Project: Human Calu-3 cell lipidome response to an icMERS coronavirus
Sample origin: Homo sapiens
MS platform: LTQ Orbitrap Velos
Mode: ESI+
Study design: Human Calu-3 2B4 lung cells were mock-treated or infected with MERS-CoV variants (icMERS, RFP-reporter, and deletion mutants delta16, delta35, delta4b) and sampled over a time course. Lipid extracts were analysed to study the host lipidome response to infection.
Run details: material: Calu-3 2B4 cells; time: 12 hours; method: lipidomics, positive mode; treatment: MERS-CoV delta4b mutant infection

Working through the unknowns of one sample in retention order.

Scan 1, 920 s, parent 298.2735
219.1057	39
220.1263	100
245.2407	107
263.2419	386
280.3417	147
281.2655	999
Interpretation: Best ion formula, uncertain: C18H36NO2+. Much of the strong signal is not assigned to this ion.

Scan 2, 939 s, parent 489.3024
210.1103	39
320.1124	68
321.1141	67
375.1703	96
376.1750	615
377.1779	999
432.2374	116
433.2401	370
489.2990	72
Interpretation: Best ion formula, uncertain: C29H44O4P+. What was isolated is the M+2 isotope of that ion.

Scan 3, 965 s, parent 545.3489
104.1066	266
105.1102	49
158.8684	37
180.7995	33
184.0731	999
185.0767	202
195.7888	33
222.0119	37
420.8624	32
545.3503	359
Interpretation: Best ion formula, uncertain: C31H50N2O4P+. Another ion of the same compound would help confirm this. Confidence 0.55.
Annotated peaks: 104.1066: C5H14NO+; 184.0731: C5H15NO4P+; 545.3503: precursor

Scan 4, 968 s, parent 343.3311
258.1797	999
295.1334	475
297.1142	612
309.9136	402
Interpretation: Best ion formula, uncertain: C20H43N2O2+.

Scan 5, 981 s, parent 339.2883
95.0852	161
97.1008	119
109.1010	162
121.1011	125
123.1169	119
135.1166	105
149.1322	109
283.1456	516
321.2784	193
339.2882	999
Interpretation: Ion formula C21H39O3+; adduct and structure open. Confidence 1.00.
Annotated peaks: 95.0852: C7H11+; 97.1008: C7H13+; 109.1010: C8H13+; 121.1011: C9H13+; 123.1169: C9H15+; 135.1166: C10H15+; 149.1322: C11H17+; 321.2784: C21H37O2+ loss of H2O; 339.2882: precursor

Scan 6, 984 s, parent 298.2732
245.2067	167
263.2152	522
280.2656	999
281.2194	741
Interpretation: Best ion formula, uncertain: C18H36NO2+. This scan alone may not settle the call. Much of the strong signal is not assigned to this ion.

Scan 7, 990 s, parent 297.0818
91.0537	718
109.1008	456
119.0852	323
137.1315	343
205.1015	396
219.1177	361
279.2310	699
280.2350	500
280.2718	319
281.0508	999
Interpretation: Low-mass fragments fit 91.0537 C7H7+. No confident formula. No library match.

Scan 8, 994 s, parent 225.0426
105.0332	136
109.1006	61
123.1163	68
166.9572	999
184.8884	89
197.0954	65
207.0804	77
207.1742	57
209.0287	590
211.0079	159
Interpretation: No confident formula. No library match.

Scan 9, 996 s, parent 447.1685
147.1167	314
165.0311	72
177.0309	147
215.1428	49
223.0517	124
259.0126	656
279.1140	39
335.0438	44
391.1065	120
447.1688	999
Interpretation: Losses from the precursor: C4H8 to 391.1065. Low-mass fragments fit 147.1167 C11H15+. Candidate ion formulas, none certain: C20H33O7P2+, score 0.30. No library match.

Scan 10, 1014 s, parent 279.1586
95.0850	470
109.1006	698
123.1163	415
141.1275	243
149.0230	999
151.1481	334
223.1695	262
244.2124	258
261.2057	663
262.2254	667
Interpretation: C16H23O4+; most likely C16H22O4 as [M+H]+. No structure assigned. Class: Benzene and substituted derivatives. Confidence 0.73.
Annotated peaks: 95.0850: C7H11+; 109.1006: C8H13+; 123.1163: C9H15+; 141.1275: C9H17O+; 149.0230: C8H5O3+; 151.1481: C11H19+; 223.1695: C14H23O2+ loss of C2O2

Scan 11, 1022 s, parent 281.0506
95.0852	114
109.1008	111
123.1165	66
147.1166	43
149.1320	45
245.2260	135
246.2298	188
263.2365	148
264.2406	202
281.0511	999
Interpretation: No confident formula. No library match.

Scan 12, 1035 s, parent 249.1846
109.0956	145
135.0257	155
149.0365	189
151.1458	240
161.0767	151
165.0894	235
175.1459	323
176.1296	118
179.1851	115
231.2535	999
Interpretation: Ion formula C16H25O2+; adduct and structure open. This scan alone may not settle the call. Much of the strong signal is not assigned to this ion.

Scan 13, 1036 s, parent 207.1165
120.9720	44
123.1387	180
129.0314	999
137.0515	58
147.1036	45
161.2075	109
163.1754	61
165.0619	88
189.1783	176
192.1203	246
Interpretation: Ion formula C16H15+; adduct and structure open. This scan alone may not settle the call. Much of the strong signal is not assigned to this ion.

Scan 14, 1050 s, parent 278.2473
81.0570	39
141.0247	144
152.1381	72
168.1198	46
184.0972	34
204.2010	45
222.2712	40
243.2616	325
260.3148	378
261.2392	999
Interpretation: Ion formula C18H32NO+; adduct and structure open. This scan alone may not settle the call. Much of the strong signal is not assigned to this ion.

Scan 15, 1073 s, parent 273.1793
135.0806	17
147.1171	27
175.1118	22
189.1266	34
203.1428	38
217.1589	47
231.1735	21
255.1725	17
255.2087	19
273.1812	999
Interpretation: No confident formula. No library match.

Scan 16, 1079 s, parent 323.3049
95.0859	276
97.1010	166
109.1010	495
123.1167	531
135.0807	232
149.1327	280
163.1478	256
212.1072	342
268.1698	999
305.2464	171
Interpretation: Best ion formula, uncertain: C20H39N2O+. Another ion of the same compound would help confirm this. Confidence 0.86.
Annotated peaks: 95.0859: C7H11+; 97.1010: C7H13+; 109.1010: C8H13+; 123.1167: C9H15+; 135.0807: C9H11O+; 149.1327: C11H17+; 163.1478: C12H19+

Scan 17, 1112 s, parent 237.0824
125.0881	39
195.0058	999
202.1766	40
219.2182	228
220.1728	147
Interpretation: Likely calcium adduct ion: CaC8H21O3S+. This scan alone may not settle the call. Confidence 0.91.

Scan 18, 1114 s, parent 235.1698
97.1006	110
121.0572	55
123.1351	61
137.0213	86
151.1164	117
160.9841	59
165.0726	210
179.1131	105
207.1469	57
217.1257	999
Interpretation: Best ion formula, uncertain: C15H23O2+. This scan alone may not settle the call. Much of the strong signal is not assigned to this ion.

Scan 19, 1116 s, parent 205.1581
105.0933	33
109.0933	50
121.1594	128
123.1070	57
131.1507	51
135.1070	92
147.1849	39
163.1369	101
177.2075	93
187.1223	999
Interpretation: Ion formula C14H21O+; adduct and structure open. This scan alone may not settle the call. Much of the strong signal is not assigned to this ion.

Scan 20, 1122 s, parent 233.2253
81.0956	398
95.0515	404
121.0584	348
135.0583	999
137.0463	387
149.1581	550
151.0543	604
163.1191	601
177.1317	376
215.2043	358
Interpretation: Ion formula C17H29+; adduct and structure open. This scan alone may not settle the call. Much of the strong signal is not assigned to this ion.

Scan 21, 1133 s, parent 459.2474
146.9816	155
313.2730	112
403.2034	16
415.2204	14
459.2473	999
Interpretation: Tentatively C=COP(=O)(O)OCC(O)COC(=O)CCCCCCCCCCCCCCC or a related isomer (C21H41O7P, [M+Na]+). Class: Glycerophospholipids. Confidence 0.51.
Annotated peaks: 146.9816: C2H5NaO4P+; 313.2730: C19H37O3+; 415.2204: C19H37NaO6P+ loss of C2H4O; 459.2473: precursor
Possible structures for C21H41O7P [M+Na]+ (probability): 0.25 C=COP(=O)(O)OCC(O)COC(=O)CCCCCCCCCCCCCCC; 0.10 CCCCCCCCCCCCCCCC(=O)OCC(O)COP1(=O)OCCO1 (in silico); 0.65 none of these

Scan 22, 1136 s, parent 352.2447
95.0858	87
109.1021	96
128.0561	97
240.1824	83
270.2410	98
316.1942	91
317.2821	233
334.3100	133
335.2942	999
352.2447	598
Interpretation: Low-mass fragments fit 95.0858 C7H11+. No confident formula. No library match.

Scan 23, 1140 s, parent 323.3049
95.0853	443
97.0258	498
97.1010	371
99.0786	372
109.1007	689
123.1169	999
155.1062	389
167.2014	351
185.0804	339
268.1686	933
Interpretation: Best ion formula, uncertain: C20H39N2O+.

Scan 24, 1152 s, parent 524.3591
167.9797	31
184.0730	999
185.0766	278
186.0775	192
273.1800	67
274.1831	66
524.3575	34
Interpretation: Best ion formula, uncertain: C26H53NO7P+. What was isolated is the M+2 isotope of that ion. Confidence 0.81.

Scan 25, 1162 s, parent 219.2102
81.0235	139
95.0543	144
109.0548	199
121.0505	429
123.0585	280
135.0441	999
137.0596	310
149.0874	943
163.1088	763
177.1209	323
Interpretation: Ion formula C16H27+; adduct and structure open. This scan alone may not settle the call. Much of the strong signal is not assigned to this ion.

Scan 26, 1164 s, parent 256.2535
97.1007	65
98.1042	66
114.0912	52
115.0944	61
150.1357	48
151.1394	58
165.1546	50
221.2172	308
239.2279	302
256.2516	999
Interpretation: Losses from the precursor: NH3 to 239.2279, H2O + NH3 to 221.2172. No confident formula. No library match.

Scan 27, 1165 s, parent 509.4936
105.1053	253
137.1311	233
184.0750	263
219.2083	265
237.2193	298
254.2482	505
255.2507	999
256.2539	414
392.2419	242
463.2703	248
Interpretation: Best ion formula, uncertain: C32H63N2O2+. What was isolated is the M+2 isotope of that ion.

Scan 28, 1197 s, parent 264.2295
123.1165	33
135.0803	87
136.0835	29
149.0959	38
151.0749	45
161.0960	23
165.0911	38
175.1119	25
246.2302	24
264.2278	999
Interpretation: No confident formula. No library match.

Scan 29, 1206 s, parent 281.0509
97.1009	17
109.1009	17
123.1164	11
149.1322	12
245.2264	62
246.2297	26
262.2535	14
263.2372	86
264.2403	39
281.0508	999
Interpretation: No confident formula. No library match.

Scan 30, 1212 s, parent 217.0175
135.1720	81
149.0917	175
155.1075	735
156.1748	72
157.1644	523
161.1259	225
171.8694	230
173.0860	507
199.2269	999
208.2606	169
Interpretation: No confident formula. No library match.

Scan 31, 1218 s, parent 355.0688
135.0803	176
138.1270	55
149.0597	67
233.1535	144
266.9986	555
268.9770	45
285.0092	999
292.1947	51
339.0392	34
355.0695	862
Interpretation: Likely siloxane background ion. Confidence 0.95.

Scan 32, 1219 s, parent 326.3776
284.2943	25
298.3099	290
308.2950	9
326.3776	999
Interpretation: Best ion formula, uncertain: C22H48N+. This scan alone may not settle the call.

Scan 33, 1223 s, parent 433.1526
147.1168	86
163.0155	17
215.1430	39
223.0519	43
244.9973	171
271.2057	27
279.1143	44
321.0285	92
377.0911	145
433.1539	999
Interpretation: Losses from the precursor: C4H8 to 377.0911. Low-mass fragments fit 147.1168 C11H15+. Candidate ion formulas, none certain: C24H27NaO4P+, score 0.15. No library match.

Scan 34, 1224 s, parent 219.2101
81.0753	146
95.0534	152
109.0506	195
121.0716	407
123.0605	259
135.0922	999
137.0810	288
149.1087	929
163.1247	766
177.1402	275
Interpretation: Ion formula C16H27+; adduct and structure open. This scan alone may not settle the call. Much of the strong signal is not assigned to this ion.
